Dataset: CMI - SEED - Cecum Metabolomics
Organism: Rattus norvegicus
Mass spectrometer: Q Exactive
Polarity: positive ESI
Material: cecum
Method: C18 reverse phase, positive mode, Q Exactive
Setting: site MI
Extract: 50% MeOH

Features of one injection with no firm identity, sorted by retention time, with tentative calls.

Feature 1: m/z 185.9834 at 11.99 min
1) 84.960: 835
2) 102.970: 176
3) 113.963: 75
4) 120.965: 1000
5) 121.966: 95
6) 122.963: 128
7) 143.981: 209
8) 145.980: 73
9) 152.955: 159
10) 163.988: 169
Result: Likely inorganic or metal-containing ion. Confidence 0.80.

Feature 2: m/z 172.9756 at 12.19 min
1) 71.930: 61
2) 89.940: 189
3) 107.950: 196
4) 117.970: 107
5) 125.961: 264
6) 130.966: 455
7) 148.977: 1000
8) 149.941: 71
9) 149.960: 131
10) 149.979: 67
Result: Likely inorganic or metal-containing ion. Confidence 0.80.

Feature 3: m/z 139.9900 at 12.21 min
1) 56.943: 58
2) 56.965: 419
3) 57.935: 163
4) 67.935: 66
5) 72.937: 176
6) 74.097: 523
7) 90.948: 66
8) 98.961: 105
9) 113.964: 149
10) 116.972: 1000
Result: Likely inorganic or metal-containing ion. Confidence 0.80.
